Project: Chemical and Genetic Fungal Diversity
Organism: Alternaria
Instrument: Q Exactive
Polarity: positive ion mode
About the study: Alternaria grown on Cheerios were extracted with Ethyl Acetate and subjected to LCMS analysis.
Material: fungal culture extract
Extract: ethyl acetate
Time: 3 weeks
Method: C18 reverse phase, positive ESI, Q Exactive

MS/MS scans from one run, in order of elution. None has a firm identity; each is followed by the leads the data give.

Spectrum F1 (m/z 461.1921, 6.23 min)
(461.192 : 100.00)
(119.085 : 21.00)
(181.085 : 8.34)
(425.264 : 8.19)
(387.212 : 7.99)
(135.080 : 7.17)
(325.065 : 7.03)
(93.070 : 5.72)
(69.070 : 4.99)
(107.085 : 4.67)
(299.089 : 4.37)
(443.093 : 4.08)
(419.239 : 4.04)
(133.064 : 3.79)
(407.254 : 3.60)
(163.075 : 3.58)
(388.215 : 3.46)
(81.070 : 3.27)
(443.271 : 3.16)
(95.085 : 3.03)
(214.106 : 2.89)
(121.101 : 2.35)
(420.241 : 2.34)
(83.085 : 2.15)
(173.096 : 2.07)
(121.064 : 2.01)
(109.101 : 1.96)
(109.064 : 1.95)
Ion formula probably C26H30NaO6+. A better scan would help confirm this.
Peak formulas, by exact mass: 461.192 C26H30NaO6+ precursor | 299.089 C15H16NaO5+ | 181.085 C10H13O3+ | 173.096 C12H13O+ | 163.075 C10H11O2+ | 135.080 C9H11O+ | 133.064 C9H9O+ | 121.101 C9H13+ | 121.064 C8H9O+ | 119.085 C9H11+ | 109.101 C8H13+ | 109.064 C7H9O+ | 107.085 C8H11+ | 95.085 C7H11+ | 93.070 C7H9+ | 83.085 C6H11+ | 81.070 C6H9+ | 69.070 C5H9+

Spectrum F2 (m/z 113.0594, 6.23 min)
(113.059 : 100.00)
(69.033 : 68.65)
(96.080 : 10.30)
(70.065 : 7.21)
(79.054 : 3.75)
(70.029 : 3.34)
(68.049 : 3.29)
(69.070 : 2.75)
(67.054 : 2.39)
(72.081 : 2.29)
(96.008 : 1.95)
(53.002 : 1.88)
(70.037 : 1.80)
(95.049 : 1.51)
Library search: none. Formula: undetermined. Low-mass fragments fit 79.054 C6H7+, 69.033 C4H5O+.

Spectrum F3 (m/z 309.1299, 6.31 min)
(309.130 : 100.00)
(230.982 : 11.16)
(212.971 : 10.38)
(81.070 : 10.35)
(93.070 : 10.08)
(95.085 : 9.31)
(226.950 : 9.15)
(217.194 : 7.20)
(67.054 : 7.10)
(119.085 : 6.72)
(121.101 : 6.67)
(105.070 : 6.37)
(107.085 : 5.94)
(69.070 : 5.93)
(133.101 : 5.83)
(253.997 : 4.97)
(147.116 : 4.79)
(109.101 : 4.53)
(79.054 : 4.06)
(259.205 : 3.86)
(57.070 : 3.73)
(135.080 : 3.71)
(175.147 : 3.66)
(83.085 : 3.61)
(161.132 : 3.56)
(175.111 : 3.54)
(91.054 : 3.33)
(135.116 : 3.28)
Ion formula probably C14H22NaO6+. A better scan would help confirm this.
Peak formulas, by exact mass: 309.130 C14H22NaO6+ precursor | 175.111 C12H15O+ | 161.132 C12H17+ | 147.116 C11H15+ | 135.116 C10H15+ | 135.080 C9H11O+ | 133.101 C10H13+ | 121.101 C9H13+ | 119.085 C9H11+ | 109.101 C8H13+ | 107.085 C8H11+ | 105.070 C8H9+ | 95.085 C7H11+ | 93.070 C7H9+ | 91.054 C7H7+ | 83.085 C6H11+ | 81.070 C6H9+ | 79.054 C6H7+ | 69.070 C5H9+ | 67.054 C5H7+ | 57.070 C4H9+

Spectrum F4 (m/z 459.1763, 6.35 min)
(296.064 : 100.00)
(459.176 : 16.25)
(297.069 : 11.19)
Likely formula C26H28O6 ([M+Na]+, ion C26H28NaO6+).
Peak formulas, by exact mass: 459.176 C26H28NaO6+ precursor | 296.064 C15H13NaO5+•

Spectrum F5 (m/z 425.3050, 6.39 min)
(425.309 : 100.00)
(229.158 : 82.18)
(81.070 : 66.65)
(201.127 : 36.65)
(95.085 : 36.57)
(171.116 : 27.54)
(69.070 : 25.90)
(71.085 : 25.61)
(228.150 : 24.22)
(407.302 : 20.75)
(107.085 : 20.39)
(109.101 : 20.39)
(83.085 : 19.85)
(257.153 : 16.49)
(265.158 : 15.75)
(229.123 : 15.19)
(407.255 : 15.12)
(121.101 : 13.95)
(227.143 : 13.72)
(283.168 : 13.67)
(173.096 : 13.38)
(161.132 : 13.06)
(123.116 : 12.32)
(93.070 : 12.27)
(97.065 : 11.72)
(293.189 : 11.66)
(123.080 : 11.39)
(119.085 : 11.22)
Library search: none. Candidate ion formulas, none certain: C28H41O3+ (score 0.27, explains 87%). Low-mass fragments fit 171.116 C13H15+, 161.132 C12H17+, 123.116 C9H15+, 123.080 C8H11O+, 121.101 C9H13+, 119.085 C9H11+, 109.101 C8H13+, 107.085 C8H11+, 97.065 C6H9O+, 95.085 C7H11+, 93.070 C7H9+, 83.085 C6H11+, 81.070 C6H9+, 71.085 C5H11+, 69.070 C5H9+.

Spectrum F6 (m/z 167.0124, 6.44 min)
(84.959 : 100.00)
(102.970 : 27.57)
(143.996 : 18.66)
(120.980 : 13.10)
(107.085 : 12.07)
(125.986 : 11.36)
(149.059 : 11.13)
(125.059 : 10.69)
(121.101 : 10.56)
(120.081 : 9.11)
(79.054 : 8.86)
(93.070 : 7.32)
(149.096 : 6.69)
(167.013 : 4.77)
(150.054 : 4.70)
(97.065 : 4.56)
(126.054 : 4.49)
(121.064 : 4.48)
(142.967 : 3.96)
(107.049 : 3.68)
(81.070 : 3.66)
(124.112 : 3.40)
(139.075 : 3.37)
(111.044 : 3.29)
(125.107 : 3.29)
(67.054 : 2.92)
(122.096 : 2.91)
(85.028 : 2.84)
Reads as inorganic or metal-containing ion.

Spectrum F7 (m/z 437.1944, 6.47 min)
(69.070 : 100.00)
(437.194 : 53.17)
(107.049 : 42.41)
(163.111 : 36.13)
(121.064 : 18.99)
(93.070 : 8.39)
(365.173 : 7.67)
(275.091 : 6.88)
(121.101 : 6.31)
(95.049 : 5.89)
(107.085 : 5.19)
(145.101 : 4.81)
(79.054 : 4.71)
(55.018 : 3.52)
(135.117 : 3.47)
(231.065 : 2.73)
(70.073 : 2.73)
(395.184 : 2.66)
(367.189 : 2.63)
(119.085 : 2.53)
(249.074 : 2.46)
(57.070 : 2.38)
Ion formula probably C26H29O6+.
Peak formulas, by exact mass: 437.194 C26H29O6+ precursor | 365.173 C23H25O4+ loss of C3H4O2 | 275.091 C15H15O5+ | 163.111 C11H15O+ | 145.101 C11H13+ | 121.101 C9H13+ | 121.064 C8H9O+ | 107.085 C8H11+ | 107.049 C7H7O+ | 95.049 C6H7O+ | 93.070 C7H9+ | 79.054 C6H7+ | 69.070 C5H9+

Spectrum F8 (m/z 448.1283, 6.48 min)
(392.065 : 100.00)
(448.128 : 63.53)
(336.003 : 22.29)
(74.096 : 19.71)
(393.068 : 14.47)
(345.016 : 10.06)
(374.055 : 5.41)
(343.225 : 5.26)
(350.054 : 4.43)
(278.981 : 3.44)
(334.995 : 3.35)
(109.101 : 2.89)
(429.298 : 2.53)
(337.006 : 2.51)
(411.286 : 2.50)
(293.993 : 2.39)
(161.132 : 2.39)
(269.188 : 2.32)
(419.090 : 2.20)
Reads as metal adduct ion.
